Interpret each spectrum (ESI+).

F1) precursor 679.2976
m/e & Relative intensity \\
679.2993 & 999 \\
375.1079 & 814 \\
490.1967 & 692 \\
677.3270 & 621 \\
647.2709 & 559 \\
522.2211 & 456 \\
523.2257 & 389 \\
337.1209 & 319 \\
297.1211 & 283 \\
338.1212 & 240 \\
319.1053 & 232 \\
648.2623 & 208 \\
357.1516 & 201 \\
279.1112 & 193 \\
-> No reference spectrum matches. No confident formula. Losses from the precursor: CH4O to 647.2709. Retention time: 194 s.

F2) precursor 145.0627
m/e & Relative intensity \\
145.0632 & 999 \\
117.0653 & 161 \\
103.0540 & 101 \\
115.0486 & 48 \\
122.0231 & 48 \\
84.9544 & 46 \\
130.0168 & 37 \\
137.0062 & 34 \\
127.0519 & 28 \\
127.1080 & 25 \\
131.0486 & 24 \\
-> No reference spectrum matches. No confident formula. Losses from the precursor: H2O to 127.0519. By mass alone: 103.0540 C8H7+. Retention time: 248 s.

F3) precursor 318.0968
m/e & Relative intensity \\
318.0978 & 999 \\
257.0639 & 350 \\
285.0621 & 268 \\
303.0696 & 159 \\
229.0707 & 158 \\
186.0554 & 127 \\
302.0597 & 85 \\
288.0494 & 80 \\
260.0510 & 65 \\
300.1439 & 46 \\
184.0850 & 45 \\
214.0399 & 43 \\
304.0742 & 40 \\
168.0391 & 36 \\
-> Ion C16H16NO6+, likely [M+H]+ of C16H15NO6; structure open. Class: Quinolines and derivatives. Retention time: 261 s.
Possible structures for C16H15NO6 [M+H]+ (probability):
COc1ccc2c(=O)c3c(O)cc(OC)c(O)c3n(C)c2c1O, p=0.08
buxifoliadine-H, COc1c(O)ccc2c(=O)c3c(O)cc(O)c(OC)c3n(C)c12, p=0.05
1,3,6-trihydroxy-2,5-dimethoxy-10-methylacridin-9-one, COc1c(O)cc2c(c1O)c(=O)c1ccc(O)c(OC)c1n2C, p=0.03
not listed, p=0.84
Peak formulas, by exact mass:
318.0978 C16H16NO6+ (precursor)
288.0494 C14H10NO6+
229.0707 C10H13O6+
186.0554 C11H8NO2+

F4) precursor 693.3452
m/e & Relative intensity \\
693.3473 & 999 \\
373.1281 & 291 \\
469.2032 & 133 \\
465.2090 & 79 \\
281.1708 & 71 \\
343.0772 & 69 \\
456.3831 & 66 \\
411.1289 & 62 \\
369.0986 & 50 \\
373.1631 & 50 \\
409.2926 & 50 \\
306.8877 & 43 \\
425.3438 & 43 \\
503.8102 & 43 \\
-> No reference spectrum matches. Ranked ion formulas (unconfirmed): C34H54NaO13+ (score 0.09, explains 83%). Retention time: 328 s.

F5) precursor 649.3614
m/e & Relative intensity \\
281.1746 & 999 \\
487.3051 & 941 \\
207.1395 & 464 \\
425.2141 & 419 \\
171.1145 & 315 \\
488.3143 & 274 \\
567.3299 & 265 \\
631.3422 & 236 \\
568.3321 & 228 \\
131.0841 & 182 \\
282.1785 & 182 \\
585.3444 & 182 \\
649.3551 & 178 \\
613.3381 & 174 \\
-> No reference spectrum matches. No confident formula. Losses from the precursor: 2 H2O to 613.3381, CH2O2 + H2O to 585.3444, C6H10O5 to 487.3051. Retention time: 398 s.

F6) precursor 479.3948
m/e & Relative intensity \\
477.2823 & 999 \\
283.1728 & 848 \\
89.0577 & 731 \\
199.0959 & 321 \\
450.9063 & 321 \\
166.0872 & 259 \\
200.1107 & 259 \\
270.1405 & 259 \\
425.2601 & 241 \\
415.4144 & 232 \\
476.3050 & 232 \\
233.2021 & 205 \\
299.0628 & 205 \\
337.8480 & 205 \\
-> Ion formula probably C26H55O7+. Retention time: 576 s.

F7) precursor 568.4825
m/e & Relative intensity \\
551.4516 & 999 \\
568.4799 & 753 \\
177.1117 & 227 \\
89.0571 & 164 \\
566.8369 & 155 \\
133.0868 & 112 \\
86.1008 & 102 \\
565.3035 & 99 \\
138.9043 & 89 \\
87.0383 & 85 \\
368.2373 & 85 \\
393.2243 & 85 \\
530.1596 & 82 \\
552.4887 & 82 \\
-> [M+NH4]+ of C30H62O8; a weak lead is CCCCCCCCCCCCCCCCOCCOCCOCCOCCOCCOCCOCCO or something close to it. This scan alone may not settle the call. Retention time: 637 s.
Possible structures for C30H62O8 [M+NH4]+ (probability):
CCCCCCCCCCCCCCCCOCCOCCOCCOCCOCCOCCOCCO, p=0.59
not listed, p=0.41
Peak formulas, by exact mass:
568.4799 C30H66NO8+ (precursor)
551.4516 C30H63O8+

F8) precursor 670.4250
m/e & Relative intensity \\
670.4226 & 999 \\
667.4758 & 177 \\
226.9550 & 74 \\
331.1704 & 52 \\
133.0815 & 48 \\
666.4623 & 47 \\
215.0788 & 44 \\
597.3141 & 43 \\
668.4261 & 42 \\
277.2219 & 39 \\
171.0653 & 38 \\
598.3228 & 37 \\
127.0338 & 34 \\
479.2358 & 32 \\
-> Ion formula probably C28H64NO16+. Another ion of the same compound would help confirm this. Retention time: 878 s.

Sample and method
Organism: Citrus sinensis
MS platform: maXis 4G
Sample metadata: material: leaf; extract: ethanol (100%)
Dataset: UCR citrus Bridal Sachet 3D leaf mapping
